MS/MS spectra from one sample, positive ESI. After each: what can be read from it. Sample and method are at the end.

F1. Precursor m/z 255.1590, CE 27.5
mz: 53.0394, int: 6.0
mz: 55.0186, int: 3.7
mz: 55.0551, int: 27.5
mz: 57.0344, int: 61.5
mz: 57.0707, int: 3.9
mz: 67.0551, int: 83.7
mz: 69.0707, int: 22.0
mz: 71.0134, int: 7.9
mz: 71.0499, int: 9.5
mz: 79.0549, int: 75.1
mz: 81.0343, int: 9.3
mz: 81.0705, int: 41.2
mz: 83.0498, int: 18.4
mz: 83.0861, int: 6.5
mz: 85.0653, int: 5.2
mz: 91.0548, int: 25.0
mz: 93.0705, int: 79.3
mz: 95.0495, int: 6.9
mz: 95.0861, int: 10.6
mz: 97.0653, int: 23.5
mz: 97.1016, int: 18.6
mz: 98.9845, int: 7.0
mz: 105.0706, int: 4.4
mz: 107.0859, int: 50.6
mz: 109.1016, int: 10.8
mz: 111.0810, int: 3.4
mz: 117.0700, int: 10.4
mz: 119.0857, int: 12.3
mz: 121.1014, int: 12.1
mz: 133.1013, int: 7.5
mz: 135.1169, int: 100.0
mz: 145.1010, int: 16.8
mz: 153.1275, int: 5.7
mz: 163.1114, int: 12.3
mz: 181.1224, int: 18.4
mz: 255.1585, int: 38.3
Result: C14H23O4+; most likely C14H22O4 as [M+H]+. No structure assigned. Confidence 0.72.
Assigned peaks: 53.0394 C4H5+; 55.0551 C4H7+; 57.0344 C3H5O+; 67.0551 C5H7+; 69.0707 C5H9+; 71.0134 C3H3O2+; 71.0499 C4H7O+; 79.0549 C6H7+; 81.0343 C5H5O+; 81.0705 C6H9+; 83.0498 C5H7O+; 83.0861 C6H11+; 85.0653 C5H9O+; 91.0548 C7H7+; 93.0705 C7H9+; 95.0495 C6H7O+; 95.0861 C7H11+; 97.0653 C6H9O+; 97.1016 C7H13+; 105.0706 C8H9+; 107.0859 C8H11+; 109.1016 C8H13+; 117.0700 C9H9+; 119.0857 C9H11+; 121.1014 C9H13+; 133.1013 C10H13+; 135.1169 C10H15+; 145.1010 C11H13+; 153.1275 C10H17O+; 163.1114 C11H15O+ (loss of C3H8O3); 181.1224 C11H17O2+ (loss of C3H6O2); 255.1585 C14H23O4+ precursor

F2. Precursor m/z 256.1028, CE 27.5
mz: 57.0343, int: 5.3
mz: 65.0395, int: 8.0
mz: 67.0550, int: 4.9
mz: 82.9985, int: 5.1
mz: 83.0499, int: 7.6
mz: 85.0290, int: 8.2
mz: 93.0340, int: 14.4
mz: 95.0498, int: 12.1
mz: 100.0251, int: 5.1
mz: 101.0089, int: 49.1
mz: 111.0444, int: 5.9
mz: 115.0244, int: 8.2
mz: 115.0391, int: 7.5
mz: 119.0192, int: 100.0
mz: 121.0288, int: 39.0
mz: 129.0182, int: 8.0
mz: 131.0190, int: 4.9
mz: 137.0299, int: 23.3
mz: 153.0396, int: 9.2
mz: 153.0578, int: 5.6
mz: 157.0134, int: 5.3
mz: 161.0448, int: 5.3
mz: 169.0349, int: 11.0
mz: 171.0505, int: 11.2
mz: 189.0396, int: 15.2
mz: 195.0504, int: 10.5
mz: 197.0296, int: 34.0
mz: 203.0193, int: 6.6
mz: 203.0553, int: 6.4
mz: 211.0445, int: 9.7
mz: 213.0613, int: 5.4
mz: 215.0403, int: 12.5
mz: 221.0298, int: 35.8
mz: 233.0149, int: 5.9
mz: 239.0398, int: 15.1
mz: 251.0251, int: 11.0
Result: C8H18NO8+; most likely C8H14O8 as [M+NH4]+. No structure assigned. Some main peaks are unassigned, so the spectrum may be mixed.

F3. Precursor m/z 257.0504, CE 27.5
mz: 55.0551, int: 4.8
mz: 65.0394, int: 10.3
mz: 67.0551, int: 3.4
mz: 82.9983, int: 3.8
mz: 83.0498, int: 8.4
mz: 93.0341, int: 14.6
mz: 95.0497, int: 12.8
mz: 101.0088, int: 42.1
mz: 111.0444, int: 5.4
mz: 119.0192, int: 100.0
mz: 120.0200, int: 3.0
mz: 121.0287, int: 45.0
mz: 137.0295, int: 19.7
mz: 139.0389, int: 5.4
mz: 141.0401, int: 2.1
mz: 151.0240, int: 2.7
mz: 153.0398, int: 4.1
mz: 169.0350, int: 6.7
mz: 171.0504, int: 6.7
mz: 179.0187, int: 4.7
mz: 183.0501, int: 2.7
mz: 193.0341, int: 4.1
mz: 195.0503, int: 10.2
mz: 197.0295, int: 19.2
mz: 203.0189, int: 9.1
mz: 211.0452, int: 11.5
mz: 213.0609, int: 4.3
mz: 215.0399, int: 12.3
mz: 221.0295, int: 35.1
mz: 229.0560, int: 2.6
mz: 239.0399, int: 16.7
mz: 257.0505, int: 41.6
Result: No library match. No formula scored well. Losses from the precursor: H2O to 239.0399, 2 H2O to 221.0295, C2H2O to 215.0399, C2H4O2 to 197.0295. By mass alone: 83.0498 C5H7O+.

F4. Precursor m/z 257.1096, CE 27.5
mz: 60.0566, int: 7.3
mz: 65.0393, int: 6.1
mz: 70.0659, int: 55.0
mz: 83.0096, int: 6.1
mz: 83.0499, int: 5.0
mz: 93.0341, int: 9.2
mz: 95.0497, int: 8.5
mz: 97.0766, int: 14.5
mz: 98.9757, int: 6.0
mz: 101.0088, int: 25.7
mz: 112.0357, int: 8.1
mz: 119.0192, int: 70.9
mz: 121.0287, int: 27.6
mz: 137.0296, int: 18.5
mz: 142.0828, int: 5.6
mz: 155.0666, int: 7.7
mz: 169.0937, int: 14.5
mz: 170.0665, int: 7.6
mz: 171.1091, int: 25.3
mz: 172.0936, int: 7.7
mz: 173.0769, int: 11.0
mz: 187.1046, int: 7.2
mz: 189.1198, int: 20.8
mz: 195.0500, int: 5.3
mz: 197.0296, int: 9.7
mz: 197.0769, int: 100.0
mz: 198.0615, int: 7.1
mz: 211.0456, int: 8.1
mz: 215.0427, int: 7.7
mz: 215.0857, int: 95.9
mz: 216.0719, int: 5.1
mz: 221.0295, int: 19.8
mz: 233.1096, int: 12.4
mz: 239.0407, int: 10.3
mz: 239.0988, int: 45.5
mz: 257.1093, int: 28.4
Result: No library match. No formula scored well. Losses from the precursor: H2O to 239.0988, C3H2O3 to 171.1091. By mass alone: 97.0766 C5H9N2+.

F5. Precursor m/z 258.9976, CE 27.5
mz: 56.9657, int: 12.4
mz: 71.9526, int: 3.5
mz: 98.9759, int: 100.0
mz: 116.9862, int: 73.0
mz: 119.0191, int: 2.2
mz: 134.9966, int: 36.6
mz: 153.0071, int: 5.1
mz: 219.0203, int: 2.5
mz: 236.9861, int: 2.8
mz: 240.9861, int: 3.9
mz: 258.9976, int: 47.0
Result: Likely inorganic or metal-containing ion. Confidence 0.80.

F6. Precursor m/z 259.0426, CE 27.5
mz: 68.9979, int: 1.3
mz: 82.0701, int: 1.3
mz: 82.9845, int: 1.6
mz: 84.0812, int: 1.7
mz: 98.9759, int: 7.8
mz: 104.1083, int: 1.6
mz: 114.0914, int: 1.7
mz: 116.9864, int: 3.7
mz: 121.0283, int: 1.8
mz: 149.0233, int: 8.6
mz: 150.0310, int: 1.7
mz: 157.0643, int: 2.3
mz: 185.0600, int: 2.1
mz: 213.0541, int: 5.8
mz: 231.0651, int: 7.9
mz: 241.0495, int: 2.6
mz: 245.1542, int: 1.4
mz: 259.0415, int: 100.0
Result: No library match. No formula scored well. By mass alone: 121.0283 C7H5O2+.

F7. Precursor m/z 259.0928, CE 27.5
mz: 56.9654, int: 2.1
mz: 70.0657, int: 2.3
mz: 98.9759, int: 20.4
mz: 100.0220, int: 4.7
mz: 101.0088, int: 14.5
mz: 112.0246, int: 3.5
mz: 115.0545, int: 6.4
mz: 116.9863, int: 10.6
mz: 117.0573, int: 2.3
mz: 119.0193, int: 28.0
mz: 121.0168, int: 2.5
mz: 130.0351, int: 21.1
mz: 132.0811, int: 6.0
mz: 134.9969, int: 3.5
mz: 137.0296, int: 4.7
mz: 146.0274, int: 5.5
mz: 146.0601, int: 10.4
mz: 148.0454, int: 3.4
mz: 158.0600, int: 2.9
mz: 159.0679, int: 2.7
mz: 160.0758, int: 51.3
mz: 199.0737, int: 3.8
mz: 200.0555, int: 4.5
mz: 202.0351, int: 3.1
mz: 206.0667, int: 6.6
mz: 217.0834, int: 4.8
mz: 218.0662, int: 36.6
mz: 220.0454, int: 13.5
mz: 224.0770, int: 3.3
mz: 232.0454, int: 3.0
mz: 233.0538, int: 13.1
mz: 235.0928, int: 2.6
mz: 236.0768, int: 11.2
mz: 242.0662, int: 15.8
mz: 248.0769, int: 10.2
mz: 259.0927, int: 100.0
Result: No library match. No formula scored well. Losses from the precursor: NH3 to 242.0662. By mass alone: 115.0545 C9H7+.

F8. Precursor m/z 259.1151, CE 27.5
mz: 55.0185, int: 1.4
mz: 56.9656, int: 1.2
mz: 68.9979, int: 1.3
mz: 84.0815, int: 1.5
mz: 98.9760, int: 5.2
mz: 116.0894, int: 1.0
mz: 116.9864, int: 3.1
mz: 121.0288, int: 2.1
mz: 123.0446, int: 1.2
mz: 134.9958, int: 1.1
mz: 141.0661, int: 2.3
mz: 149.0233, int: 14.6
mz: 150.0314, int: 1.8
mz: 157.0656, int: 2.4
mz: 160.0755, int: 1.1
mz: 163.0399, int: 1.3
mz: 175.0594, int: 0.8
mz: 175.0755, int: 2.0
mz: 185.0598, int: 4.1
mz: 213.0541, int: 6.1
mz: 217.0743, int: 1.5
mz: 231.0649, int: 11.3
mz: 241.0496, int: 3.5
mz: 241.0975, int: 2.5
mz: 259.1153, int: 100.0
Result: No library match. No formula scored well. By mass alone: 160.0755 C10H10NO+, 141.0661 C6H9N2O2+.

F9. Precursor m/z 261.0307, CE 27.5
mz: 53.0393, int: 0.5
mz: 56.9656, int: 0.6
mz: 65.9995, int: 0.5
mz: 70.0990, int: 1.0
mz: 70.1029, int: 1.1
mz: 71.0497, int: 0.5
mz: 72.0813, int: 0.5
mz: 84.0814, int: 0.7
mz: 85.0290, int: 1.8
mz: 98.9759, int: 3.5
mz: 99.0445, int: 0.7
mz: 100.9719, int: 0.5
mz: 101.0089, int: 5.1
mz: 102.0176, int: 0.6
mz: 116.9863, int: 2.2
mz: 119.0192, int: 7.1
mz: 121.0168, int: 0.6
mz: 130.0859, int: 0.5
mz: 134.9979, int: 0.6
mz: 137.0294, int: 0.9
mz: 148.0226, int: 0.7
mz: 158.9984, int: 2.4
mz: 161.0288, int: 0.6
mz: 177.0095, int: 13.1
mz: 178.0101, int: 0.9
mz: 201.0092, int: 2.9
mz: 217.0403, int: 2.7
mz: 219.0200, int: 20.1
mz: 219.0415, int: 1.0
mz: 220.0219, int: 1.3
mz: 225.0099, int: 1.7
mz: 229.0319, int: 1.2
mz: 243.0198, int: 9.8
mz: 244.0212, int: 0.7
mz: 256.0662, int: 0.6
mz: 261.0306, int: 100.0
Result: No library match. Formula candidates: C5H14N2O6PS+ 0.14; C10H10N2NaO3S+ 0.10. Losses from the precursor: H2O to 243.0198, C2H2O to 219.0200, CO2 to 217.0403, C2H4O2 to 201.0092.

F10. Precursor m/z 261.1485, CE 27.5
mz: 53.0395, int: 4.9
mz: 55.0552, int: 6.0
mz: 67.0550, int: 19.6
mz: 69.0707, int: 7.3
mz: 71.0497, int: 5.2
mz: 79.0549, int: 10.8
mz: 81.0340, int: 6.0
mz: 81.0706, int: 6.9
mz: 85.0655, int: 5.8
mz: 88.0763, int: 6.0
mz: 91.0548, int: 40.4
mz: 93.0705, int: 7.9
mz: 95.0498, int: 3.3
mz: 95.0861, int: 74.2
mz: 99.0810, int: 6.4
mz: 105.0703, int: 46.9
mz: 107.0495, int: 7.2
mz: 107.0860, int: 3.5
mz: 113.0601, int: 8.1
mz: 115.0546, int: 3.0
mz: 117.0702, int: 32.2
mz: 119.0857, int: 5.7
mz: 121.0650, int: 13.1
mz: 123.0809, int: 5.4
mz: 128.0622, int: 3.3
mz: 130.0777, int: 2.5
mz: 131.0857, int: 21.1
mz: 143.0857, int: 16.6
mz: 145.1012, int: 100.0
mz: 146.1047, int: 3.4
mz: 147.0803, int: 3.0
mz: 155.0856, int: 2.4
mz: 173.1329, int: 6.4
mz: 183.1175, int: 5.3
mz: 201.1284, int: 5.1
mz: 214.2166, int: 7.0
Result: C16H21O3+; most likely C16H20O3 as [M+H]+. No structure assigned. Confidence 0.72.
Assigned peaks: 53.0395 C4H5+; 55.0552 C4H7+; 67.0550 C5H7+; 69.0707 C5H9+; 71.0497 C4H7O+; 79.0549 C6H7+; 81.0340 C5H5O+; 81.0706 C6H9+; 85.0655 C5H9O+; 91.0548 C7H7+; 93.0705 C7H9+; 95.0861 C7H11+; 99.0810 C6H11O+; 105.0703 C8H9+; 107.0495 C7H7O+; 113.0601 C6H9O2+; 117.0702 C9H9+; 119.0857 C9H11+; 121.0650 C8H9O+; 123.0809 C8H11O+; 131.0857 C10H11+; 143.0857 C11H11+; 145.1012 C11H13+; 173.1329 C13H17+ (loss of C3H4O3); 183.1175 C14H15+ (loss of C2H6O3); 201.1284 C14H17O+ (loss of C2H4O2)

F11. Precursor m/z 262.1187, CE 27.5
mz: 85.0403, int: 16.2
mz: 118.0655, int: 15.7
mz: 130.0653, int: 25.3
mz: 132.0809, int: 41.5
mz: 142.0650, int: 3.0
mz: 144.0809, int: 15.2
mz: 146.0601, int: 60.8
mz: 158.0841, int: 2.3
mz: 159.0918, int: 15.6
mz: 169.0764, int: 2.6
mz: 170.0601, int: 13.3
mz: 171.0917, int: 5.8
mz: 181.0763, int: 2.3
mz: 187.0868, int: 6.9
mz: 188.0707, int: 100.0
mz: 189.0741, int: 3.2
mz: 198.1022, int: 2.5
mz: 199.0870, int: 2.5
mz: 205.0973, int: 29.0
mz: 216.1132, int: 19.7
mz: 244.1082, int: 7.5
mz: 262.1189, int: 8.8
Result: [M+H]+ of C13H15N3O3; a weak lead is Glycyl-tryptophan, NCC(=O)NC(Cc1c[nH]c2ccccc12)C(=O)O or something close to it. Confidence 0.68.
Assigned peaks: 85.0403 C3H5N2O+; 118.0655 C8H8N+; 130.0653 C9H8N+; 132.0809 C9H10N+; 144.0809 C10H10N+; 146.0601 C9H8NO+; 159.0918 C10H11N2+; 170.0601 C11H8NO+ (loss of C2H8N2O2); 171.0917 C11H11N2+ (loss of C2H5NO3); 187.0868 C11H11N2O+ (loss of C2H5NO2); 188.0707 C11H10NO2+ (loss of C2H6N2O); 205.0973 C11H13N2O2+ (loss of C2H3NO); 216.1132 C12H14N3O+ (loss of CH2O2); 244.1082 C13H14N3O2+ (loss of H2O); 262.1189 C13H16N3O3+ precursor
Chance of each structure for C13H15N3O3 [M+H]+: Glycyl-tryptophan, NCC(=O)NC(Cc1c[nH]c2ccccc12)C(=O)O (0.68); not listed (0.32)

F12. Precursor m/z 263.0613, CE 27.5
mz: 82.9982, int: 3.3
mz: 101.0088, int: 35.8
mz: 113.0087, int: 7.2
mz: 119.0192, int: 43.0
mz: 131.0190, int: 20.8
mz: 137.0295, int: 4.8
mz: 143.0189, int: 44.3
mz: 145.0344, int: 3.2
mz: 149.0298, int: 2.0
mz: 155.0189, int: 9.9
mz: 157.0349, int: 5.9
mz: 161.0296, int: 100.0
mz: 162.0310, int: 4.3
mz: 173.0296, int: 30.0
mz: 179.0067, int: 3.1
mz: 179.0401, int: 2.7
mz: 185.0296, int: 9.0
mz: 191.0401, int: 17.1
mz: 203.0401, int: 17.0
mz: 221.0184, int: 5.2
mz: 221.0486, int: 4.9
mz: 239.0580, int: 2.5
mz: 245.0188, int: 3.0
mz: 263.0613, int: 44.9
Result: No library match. No formula scored well. Losses from the precursor: C2H4O2 to 203.0401, C5H8O4 to 131.0190, C6H10O5 to 101.0088.

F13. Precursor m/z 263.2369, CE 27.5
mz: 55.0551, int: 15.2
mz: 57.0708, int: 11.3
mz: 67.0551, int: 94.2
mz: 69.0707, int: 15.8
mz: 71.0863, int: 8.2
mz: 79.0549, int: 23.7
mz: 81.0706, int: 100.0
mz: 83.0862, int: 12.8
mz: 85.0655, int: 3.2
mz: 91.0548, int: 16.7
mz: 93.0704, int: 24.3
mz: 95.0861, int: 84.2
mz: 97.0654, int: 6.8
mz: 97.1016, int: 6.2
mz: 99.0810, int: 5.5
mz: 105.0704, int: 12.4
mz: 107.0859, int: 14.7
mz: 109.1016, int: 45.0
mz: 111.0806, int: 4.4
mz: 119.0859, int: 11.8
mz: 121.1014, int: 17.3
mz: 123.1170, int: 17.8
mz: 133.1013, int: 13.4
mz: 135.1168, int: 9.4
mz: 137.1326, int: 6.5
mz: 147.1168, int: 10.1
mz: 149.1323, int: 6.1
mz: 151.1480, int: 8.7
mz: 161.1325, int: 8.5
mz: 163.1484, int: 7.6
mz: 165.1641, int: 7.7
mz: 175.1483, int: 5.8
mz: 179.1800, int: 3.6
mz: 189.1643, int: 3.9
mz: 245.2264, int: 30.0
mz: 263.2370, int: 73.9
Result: The ion is C18H31O+. Confidence 1.00.
Assigned peaks: 55.0551 C4H7+; 57.0708 C4H9+; 67.0551 C5H7+; 69.0707 C5H9+; 71.0863 C5H11+; 79.0549 C6H7+; 81.0706 C6H9+; 83.0862 C6H11+; 91.0548 C7H7+; 93.0704 C7H9+; 95.0861 C7H11+; 97.0654 C6H9O+; 97.1016 C7H13+; 99.0810 C6H11O+; 105.0704 C8H9+; 107.0859 C8H11+; 109.1016 C8H13+; 111.0806 C7H11O+; 119.0859 C9H11+; 121.1014 C9H13+; 123.1170 C9H15+; 133.1013 C10H13+; 135.1168 C10H15+; 137.1326 C10H17+; 147.1168 C11H15+; 149.1323 C11H17+; 151.1480 C11H19+; 161.1325 C12H17+; 163.1484 C12H19+; 165.1641 C12H21+ (loss of C6H10O); 175.1483 C13H19+ (loss of C5H12O); 245.2264 C18H29+ (loss of H2O); 263.2370 C18H31O+ precursor

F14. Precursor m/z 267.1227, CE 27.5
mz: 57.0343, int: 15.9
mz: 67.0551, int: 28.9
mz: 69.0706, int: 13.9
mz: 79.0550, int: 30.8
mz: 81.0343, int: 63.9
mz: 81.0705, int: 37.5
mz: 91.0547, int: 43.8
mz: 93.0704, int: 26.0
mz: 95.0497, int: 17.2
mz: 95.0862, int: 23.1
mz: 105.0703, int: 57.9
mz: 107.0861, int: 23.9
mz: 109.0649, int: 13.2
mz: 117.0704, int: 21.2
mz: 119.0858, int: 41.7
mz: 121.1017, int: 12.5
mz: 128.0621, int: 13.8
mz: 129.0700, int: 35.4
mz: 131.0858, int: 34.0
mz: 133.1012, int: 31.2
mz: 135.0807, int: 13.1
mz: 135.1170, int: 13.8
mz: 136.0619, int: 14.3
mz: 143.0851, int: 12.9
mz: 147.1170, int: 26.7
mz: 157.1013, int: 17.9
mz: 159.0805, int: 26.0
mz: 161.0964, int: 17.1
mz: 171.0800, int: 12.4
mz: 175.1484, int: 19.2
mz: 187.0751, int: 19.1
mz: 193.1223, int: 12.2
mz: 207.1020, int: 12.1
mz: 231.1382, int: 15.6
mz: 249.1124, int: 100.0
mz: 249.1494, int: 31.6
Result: C14H19O5+; most likely C14H18O5 as [M+H]+. No structure assigned. Confidence 0.81.
Assigned peaks: 57.0343 C3H5O+; 67.0551 C5H7+; 69.0706 C5H9+; 79.0550 C6H7+; 81.0343 C5H5O+; 81.0705 C6H9+; 91.0547 C7H7+; 93.0704 C7H9+; 95.0497 C6H7O+; 95.0862 C7H11+; 105.0703 C8H9+; 107.0861 C8H11+; 109.0649 C7H9O+; 117.0704 C9H9+; 119.0858 C9H11+; 121.1017 C9H13+; 128.0621 C10H8+•; 129.0700 C10H9+; 131.0858 C10H11+; 133.1012 C10H13+; 135.0807 C9H11O+; 135.1170 C10H15+; 143.0851 C11H11+; 147.1170 C11H15+; 157.1013 C12H13+; 159.0805 C11H11O+; 161.0964 C11H13O+; 171.0800 C12H11O+ (loss of C2H8O4); 187.0751 C12H11O2+ (loss of C2H8O3); 193.1223 C12H17O2+ (loss of C2H2O3); 207.1020 C12H15O3+ (loss of C2H4O2); 249.1124 C14H17O4+ (loss of H2O)

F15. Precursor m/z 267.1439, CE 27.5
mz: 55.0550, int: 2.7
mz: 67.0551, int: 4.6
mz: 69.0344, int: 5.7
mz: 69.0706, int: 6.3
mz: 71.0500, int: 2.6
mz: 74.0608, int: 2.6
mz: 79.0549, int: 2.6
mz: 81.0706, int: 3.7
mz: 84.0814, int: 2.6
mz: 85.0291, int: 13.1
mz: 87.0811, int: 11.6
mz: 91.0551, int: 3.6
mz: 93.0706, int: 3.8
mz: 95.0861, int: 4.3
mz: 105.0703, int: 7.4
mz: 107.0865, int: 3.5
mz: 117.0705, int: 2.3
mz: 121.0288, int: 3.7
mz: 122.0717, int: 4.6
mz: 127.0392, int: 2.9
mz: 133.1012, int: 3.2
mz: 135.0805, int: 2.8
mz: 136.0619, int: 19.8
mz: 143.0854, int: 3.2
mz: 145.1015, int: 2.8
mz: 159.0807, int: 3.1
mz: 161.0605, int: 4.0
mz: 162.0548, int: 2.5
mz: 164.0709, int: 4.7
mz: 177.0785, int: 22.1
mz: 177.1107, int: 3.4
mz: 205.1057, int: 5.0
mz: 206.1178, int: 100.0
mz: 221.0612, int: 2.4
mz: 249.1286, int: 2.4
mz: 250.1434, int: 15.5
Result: Ion formula probably C11H23O7+. Some main peaks are unassigned, so the spectrum may be mixed.

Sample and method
Species named by the depositors: Schisandra chinensis
MS platform: Q Exactive
Study: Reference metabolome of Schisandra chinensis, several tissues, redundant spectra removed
